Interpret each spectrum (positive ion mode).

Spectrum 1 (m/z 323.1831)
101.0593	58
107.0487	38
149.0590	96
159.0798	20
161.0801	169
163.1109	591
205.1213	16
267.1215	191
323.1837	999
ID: Ion formula probably C18H27O5+. RT 641 s.
Peaks: 101.0593 C5H9O2+ | 107.0487 C7H7O+ | 149.0590 C9H9O2+ | 161.0801 C7H13O4+ | 163.1109 C11H15O+ | 267.1215 C14H19O5+ loss of C4H8 | 323.1837 precursor
Possible structures for C18H26O5 [M+H]+ (probability): CC(C)(C)c1cc(CCC(=O)OCC2(CO)COC2)ccc1O (in silico) (0.14) | something else (0.86)

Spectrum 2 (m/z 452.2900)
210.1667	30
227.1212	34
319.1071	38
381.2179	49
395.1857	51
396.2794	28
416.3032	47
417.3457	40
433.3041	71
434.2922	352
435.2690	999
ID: Ion formula probably C27H38N3O3+. This scan alone may not settle the call. RT 646 s.

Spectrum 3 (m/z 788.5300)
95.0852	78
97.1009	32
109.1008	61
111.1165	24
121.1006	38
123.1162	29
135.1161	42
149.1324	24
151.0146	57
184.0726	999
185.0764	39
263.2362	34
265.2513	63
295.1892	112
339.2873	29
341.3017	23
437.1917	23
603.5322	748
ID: By mass alone: 109.1008 C8H13+, 95.0852 C7H11+. RT 647 s.

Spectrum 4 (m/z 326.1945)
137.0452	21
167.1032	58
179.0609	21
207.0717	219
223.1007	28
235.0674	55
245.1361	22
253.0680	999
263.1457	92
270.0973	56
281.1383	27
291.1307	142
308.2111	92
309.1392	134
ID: Composition C17H28NO5+; not identified further. This scan alone may not settle the call. Some main peaks are unassigned, so the spectrum may be mixed. RT 677 s.

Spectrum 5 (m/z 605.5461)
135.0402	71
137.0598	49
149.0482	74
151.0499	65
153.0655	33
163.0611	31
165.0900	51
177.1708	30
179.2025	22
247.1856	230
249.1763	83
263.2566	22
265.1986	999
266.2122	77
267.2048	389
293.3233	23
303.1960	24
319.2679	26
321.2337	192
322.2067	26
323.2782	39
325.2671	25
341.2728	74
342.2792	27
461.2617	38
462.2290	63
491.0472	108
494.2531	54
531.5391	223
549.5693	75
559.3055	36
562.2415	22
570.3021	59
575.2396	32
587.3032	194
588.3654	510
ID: Composition C39H73O4+; not identified further. This scan alone may not settle the call. RT 660 s.

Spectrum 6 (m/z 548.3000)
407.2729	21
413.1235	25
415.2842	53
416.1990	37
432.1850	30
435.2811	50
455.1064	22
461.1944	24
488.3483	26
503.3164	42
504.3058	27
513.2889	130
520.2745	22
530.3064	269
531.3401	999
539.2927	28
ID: Ion formula probably C33H42NO6+. This scan alone may not settle the call. Some main peaks are unassigned, so the spectrum may be mixed. RT 636 s.

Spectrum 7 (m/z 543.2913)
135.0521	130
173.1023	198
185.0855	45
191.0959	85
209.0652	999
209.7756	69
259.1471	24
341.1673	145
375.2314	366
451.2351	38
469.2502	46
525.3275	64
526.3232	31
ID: Ion formula probably C31H43O8+. This scan alone may not settle the call. RT 659 s.
Peaks: 209.0652 C7H13O7+ | 375.2314 C26H31O2+

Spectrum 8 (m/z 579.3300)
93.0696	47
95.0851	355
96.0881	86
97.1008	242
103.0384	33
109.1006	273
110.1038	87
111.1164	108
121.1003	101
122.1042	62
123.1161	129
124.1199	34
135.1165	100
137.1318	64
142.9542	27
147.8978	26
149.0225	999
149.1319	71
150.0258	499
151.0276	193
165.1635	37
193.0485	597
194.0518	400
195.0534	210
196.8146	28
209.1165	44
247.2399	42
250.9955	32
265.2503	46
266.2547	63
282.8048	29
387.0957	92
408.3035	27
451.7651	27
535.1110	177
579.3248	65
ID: By mass alone: 149.1319 C11H17+, 137.1318 C10H17+, 135.1165 C10H15+, 123.1161 C9H15+, 121.1003 C9H13+, 111.1164 C8H15+, 109.1006 C8H13+, 97.1008 C7H13+, 95.0851 C7H11+. RT 657 s.

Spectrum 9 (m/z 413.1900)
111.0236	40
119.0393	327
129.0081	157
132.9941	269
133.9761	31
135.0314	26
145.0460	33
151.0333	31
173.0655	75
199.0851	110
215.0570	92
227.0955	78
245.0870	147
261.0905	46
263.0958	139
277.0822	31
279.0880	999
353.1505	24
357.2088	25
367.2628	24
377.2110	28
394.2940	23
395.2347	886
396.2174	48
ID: Ion formula probably C22H30NaO6+. This scan alone may not settle the call. Some main peaks are unassigned, so the spectrum may be mixed. RT 671 s.

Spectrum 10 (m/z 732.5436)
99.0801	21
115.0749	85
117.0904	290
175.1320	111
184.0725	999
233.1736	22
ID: By mass alone: 117.0904 C6H13O2+, 115.0749 C6H11O2+. RT 684 s.

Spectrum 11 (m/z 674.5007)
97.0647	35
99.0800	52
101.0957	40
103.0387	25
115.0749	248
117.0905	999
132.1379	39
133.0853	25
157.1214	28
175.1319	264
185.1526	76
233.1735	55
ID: [M+NH4]+ of C33H68O12; best candidate, uncertain: PPG (11), CC(O)COC(C)COC(C)COC(C)COC(C)COC(C)COC(C)COC(C)COC(C)COC(C)COC(C)CO. Likely class: Organooxygen compounds. RT 651 s.
Peaks: 99.0800 C6H11O+ | 115.0749 C6H11O2+ | 117.0905 C6H13O2+ | 175.1319 C9H19O3+ | 185.1526 C11H21O2+ | 233.1735 C12H25O4+
Possible structures for C33H68O12 [M+NH4]+ (probability): PPG (11), CC(O)COC(C)COC(C)COC(C)COC(C)COC(C)COC(C)COC(C)COC(C)COC(C)COC(C)CO (0.70) | something else (0.30)

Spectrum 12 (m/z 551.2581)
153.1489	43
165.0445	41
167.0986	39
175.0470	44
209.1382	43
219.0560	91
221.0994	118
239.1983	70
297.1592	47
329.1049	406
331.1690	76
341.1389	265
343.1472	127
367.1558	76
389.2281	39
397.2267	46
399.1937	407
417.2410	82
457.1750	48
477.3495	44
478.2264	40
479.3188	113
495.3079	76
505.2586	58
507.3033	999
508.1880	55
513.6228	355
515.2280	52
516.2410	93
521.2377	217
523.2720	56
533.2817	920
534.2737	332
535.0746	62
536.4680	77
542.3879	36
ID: Ion formula probably C30H40NaO8+. This scan alone may not settle the call. RT 676 s.

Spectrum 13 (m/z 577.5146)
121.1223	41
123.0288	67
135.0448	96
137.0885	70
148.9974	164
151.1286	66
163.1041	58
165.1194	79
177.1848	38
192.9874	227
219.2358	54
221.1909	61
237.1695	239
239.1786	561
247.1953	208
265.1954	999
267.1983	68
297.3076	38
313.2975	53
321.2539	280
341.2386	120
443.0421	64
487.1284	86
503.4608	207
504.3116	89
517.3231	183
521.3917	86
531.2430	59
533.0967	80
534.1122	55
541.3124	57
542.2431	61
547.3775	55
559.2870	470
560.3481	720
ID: Composition C37H69O4+; not identified further. This scan alone may not settle the call. RT 653 s.

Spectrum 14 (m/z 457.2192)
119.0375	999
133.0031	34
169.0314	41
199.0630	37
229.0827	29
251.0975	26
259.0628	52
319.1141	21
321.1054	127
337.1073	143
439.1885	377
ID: Ion formula probably C26H33O7+. Another ion of the same compound would help confirm this. Some main peaks are unassigned, so the spectrum may be mixed. RT 683 s.

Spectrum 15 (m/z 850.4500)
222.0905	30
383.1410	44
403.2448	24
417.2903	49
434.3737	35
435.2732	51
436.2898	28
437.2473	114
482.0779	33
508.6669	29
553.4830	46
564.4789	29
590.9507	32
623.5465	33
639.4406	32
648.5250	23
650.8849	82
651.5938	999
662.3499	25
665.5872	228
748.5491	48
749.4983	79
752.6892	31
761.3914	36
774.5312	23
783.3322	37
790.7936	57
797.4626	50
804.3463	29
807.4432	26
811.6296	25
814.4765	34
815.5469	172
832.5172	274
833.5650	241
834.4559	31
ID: Ion formula probably C42H69NNaO15+. Some main peaks are unassigned, so the spectrum may be mixed. RT 650 s.

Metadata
Organism or sample type: Homo sapiens
Mass spectrometer: LTQ Orbitrap Velos
Preparation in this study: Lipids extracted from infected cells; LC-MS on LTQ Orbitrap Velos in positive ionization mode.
Strain: 2B4
Treatment: icSARS-CoV delta ORF6 mutant infection
Material: cells
Method: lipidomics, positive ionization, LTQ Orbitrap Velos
Dose: MOI 5
Time: 36 h post-infection
Project: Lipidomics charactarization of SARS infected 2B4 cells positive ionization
